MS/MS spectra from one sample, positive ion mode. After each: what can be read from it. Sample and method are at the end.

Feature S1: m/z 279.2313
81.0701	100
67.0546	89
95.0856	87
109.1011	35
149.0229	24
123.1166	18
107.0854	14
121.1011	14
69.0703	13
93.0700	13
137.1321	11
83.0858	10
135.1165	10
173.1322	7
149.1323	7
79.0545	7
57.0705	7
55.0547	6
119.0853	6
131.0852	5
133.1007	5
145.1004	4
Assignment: Small ions: 149.1323 C11H17+, 123.1166 C9H15+, 119.0853 C9H11+, 109.1011 C8H13+, 107.0854 C8H11+, 95.0856 C7H11+, 93.0700 C7H9+, 83.0858 C6H11+, 81.0701 C6H9+, 79.0545 C6H7+, 69.0703 C5H9+, 67.0546 C5H7+, 55.0547 C4H7+. Eluted at 6.4 min.

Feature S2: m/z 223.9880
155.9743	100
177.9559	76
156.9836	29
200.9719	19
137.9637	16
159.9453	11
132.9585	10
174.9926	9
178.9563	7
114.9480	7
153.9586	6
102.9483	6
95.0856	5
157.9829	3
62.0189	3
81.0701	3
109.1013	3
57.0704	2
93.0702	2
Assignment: Likely inorganic or metal-containing ion. Eluted at 6.4 min.

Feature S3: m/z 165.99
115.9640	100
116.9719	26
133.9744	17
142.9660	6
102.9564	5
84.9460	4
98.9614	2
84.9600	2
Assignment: Likely inorganic or metal-containing ion. Eluted at 6.4 min.

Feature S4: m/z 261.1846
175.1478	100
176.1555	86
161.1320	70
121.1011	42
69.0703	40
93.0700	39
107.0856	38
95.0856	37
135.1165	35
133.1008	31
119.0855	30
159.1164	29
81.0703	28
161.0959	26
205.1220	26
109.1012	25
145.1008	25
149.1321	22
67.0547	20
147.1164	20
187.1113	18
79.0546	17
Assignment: Small ions: 161.0959 C11H13O+, 135.1165 C10H15+, 119.0855 C9H11+, 109.1012 C8H13+, 107.0856 C8H11+, 95.0856 C7H11+, 93.0700 C7H9+, 81.0703 C6H9+, 79.0546 C6H7+, 69.0703 C5H9+, 67.0547 C5H7+. Eluted at 6.4 min.

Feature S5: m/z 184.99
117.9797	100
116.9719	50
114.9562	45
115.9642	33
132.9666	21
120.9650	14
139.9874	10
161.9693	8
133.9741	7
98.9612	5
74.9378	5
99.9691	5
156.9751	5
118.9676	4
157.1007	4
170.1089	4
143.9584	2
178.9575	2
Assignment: Likely inorganic or metal-containing ion. Eluted at 6.5 min.

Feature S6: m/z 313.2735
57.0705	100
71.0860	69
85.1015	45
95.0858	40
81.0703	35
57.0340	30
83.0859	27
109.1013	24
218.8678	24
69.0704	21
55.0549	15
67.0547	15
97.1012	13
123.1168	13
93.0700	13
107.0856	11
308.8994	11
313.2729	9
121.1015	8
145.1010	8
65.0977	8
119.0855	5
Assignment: Small ions: 123.1168 C9H15+, 109.1013 C8H13+, 107.0856 C8H11+, 97.1012 C7H13+, 95.0858 C7H11+, 93.0700 C7H9+, 85.1015 C6H13+, 83.0859 C6H11+, 81.0703 C6H9+, 71.0860 C5H11+, 69.0704 C5H9+, 67.0547 C5H7+, 57.0340 C3H5O+. Eluted at 6.5 min.

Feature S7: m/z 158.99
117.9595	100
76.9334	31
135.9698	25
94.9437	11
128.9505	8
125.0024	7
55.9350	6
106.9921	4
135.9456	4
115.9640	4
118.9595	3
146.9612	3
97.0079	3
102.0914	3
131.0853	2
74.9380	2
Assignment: Likely inorganic or metal-containing ion. Eluted at 6.5 min.

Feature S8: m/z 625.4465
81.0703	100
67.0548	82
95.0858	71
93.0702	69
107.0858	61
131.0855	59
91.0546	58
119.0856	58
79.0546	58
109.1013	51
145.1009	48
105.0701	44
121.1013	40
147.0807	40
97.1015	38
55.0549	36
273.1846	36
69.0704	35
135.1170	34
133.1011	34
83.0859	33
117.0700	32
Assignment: Small ions: 145.1009 C11H13+, 135.1170 C10H15+, 133.1011 C10H13+, 131.0855 C10H11+, 119.0856 C9H11+, 117.0700 C9H9+, 109.1013 C8H13+, 107.0858 C8H11+, 105.0701 C8H9+, 97.1015 C7H13+, 95.0858 C7H11+, 93.0702 C7H9+, 91.0546 C7H7+, 83.0859 C6H11+, 81.0703 C6H9+, 79.0546 C6H7+, 69.0704 C5H9+. Commonly read as 91.0546 (benzyl or tropylium), though other structures fit. Eluted at 6.5 min.

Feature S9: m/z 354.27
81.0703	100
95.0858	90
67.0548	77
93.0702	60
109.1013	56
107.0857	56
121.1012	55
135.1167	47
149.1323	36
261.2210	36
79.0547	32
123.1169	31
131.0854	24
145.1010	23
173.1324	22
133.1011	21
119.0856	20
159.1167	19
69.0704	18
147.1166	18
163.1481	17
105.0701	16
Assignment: Small ions: 149.1323 C11H17+, 147.1166 C11H15+, 145.1010 C11H13+, 135.1167 C10H15+, 133.1011 C10H13+, 131.0854 C10H11+, 123.1169 C9H15+, 119.0856 C9H11+, 109.1013 C8H13+, 107.0857 C8H11+, 105.0701 C8H9+, 95.0858 C7H11+, 93.0702 C7H9+, 81.0703 C6H9+, 79.0547 C6H7+, 69.0704 C5H9+. Eluted at 6.5 min.

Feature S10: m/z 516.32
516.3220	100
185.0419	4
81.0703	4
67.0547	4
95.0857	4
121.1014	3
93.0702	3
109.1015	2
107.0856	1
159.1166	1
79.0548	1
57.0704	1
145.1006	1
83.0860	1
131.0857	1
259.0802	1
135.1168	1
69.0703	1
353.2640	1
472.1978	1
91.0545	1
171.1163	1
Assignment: Small ions: 159.1166 C12H15+, 135.1168 C10H15+, 131.0857 C10H11+, 109.1015 C8H13+, 107.0856 C8H11+, 95.0857 C7H11+, 93.0702 C7H9+, 91.0545 C7H7+, 83.0860 C6H11+, 81.0703 C6H9+, 79.0548 C6H7+, 69.0703 C5H9+, 67.0547 C5H7+, 57.0704 C4H9+. Commonly read as 91.0545 (benzyl or tropylium), though other structures fit. Eluted at 6.5 min.

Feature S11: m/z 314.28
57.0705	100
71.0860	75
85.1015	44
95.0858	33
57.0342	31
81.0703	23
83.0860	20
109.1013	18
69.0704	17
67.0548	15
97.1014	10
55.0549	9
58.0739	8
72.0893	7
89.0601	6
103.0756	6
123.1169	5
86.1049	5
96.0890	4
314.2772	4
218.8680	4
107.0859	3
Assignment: Small ions: 123.1169 C9H15+, 109.1013 C8H13+, 103.0756 C5H11O2+, 97.1014 C7H13+, 95.0858 C7H11+, 89.0601 C4H9O2+, 85.1015 C6H13+, 83.0860 C6H11+, 81.0703 C6H9+, 71.0860 C5H11+, 69.0704 C5H9+, 67.0548 C5H7+. Eluted at 6.5 min.

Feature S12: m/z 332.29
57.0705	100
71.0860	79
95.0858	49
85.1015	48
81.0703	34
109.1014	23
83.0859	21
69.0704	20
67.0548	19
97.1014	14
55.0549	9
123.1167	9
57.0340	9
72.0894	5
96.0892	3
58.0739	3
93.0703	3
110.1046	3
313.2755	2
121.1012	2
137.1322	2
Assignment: Small ions: 123.1167 C9H15+, 109.1014 C8H13+, 97.1014 C7H13+, 95.0858 C7H11+, 85.1015 C6H13+, 83.0859 C6H11+, 81.0703 C6H9+, 71.0860 C5H11+, 69.0704 C5H9+, 67.0548 C5H7+, 57.0340 C3H5O+. Eluted at 6.6 min.

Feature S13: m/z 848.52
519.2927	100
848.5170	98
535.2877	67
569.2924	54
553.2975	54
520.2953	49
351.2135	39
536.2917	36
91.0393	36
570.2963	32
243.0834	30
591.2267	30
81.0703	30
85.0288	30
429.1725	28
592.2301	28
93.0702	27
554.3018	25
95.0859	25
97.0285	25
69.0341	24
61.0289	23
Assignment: Ion C45H76NaO13+, likely [M+Na]+ of C45H76O13; structure open. The selected precursor is its M+1 isotope peak. Eluted at 6.6 min.

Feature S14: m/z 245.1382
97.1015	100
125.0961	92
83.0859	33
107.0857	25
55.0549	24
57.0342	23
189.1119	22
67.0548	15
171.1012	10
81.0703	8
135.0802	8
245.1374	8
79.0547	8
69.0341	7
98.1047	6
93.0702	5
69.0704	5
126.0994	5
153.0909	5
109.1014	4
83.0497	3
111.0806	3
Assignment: Small ions: 125.0961 C8H13O+, 107.0857 C8H11+, 97.1015 C7H13+, 93.0702 C7H9+, 83.0859 C6H11+, 81.0703 C6H9+, 79.0547 C6H7+, 69.0704 C5H9+, 69.0341 C4H5O+, 67.0548 C5H7+. Eluted at 6.6 min.

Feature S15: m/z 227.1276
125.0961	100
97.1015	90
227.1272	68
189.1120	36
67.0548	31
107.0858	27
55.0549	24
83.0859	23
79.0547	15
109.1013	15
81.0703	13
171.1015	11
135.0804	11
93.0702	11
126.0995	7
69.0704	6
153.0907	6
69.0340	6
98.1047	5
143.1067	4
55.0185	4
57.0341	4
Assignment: Small ions: 171.1015 C9H15O3+, 135.0804 C9H11O+, 125.0961 C8H13O+, 109.1013 C8H13+, 107.0858 C8H11+, 97.1015 C7H13+, 93.0702 C7H9+, 83.0859 C6H11+, 81.0703 C6H9+, 79.0547 C6H7+, 69.0704 C5H9+, 69.0340 C4H5O+, 67.0548 C5H7+. Eluted at 6.6 min.

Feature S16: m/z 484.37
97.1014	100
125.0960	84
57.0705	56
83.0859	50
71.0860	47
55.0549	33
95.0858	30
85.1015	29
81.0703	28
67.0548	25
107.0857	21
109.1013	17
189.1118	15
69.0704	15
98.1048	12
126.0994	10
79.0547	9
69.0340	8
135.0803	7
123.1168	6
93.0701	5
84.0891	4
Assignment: Small ions: 135.0803 C9H11O+, 125.0960 C8H13O+, 123.1168 C9H15+, 109.1013 C8H13+, 107.0857 C8H11+, 97.1014 C7H13+, 95.0858 C7H11+, 93.0701 C7H9+, 85.1015 C6H13+, 83.0859 C6H11+, 81.0703 C6H9+, 79.0547 C6H7+, 71.0860 C5H11+, 69.0704 C5H9+, 69.0340 C4H5O+, 67.0548 C5H7+. Eluted at 6.6 min.

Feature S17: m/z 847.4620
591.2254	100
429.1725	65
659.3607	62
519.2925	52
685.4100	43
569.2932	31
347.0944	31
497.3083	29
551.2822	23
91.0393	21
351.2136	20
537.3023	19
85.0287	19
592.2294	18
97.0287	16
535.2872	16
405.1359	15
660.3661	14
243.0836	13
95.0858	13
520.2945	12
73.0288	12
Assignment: Small ions: 97.0287 C5H5O2+, 95.0858 C7H11+, 91.0393 C3H7O3+, 85.0287 C4H5O2+, 73.0288 C3H5O2+. Eluted at 6.6 min.

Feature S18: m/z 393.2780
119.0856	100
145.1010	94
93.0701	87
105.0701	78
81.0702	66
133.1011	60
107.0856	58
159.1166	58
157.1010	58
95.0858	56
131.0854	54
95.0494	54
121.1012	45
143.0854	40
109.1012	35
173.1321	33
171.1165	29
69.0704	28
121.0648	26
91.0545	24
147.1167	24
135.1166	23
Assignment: Small ions: 159.1166 C12H15+, 157.1010 C12H13+, 147.1167 C11H15+, 145.1010 C11H13+, 143.0854 C11H11+, 135.1166 C10H15+, 133.1011 C10H13+, 131.0854 C10H11+, 121.0648 C8H9O+, 119.0856 C9H11+, 109.1012 C8H13+, 107.0856 C8H11+, 105.0701 C8H9+, 95.0858 C7H11+, 95.0494 C6H7O+, 93.0701 C7H9+, 91.0545 C7H7+, 81.0702 C6H9+, 69.0704 C5H9+. Commonly read as 91.0545 (benzyl or tropylium), though other structures fit. Eluted at 6.6 min.

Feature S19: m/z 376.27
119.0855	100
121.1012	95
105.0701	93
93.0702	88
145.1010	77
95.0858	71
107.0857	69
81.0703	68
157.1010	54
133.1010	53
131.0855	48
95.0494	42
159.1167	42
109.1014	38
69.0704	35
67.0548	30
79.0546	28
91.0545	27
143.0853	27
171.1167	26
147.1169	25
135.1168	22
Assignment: Best ion formula, uncertain: C27H35O+. The selected precursor is its M+1 isotope peak. Eluted at 6.6 min.

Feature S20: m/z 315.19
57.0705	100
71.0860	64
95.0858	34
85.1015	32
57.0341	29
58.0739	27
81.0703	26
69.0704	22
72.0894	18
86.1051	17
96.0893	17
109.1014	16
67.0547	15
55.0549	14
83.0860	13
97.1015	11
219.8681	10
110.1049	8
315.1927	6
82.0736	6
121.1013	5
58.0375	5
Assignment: Small ions: 109.1014 C8H13+, 97.1015 C7H13+, 95.0858 C7H11+, 85.1015 C6H13+, 83.0860 C6H11+, 81.0703 C6H9+, 71.0860 C5H11+, 69.0704 C5H9+, 67.0547 C5H7+. Eluted at 6.6 min.

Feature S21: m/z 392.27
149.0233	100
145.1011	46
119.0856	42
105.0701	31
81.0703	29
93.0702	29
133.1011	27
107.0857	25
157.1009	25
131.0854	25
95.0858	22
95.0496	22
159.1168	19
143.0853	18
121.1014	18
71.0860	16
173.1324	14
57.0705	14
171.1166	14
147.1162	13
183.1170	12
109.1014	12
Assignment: Small ions: 173.1324 C13H17+, 171.1166 C13H15+, 159.1168 C12H15+, 157.1009 C12H13+, 145.1011 C11H13+, 143.0853 C11H11+, 133.1011 C10H13+, 131.0854 C10H11+, 119.0856 C9H11+, 109.1014 C8H13+, 107.0857 C8H11+, 105.0701 C8H9+, 95.0858 C7H11+, 95.0496 C6H7O+, 93.0702 C7H9+, 81.0703 C6H9+, 71.0860 C5H11+. Eluted at 6.6 min.

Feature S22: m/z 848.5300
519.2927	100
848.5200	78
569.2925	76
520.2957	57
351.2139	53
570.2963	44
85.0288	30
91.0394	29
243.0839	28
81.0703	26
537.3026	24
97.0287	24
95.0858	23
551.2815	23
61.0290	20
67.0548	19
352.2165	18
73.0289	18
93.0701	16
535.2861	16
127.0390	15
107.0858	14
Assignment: Small ions: 127.0390 C6H7O3+, 107.0858 C8H11+, 97.0287 C5H5O2+, 95.0858 C7H11+, 93.0701 C7H9+, 91.0394 C3H7O3+, 85.0288 C4H5O2+, 81.0703 C6H9+, 73.0289 C3H5O2+, 67.0548 C5H7+. Eluted at 6.6 min.

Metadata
Organism: Euphorbiaceae
MS platform: Q-Exactive Plus
Preparation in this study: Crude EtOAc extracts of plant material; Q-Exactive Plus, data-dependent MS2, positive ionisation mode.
Sample metadata: method: Q-Exactive Plus, ddMS2, positive mode; setting: New Caledonia; extract: ethyl acetate; material: plant crude extract
Title: New Caledonian Euphorbiaceae part1
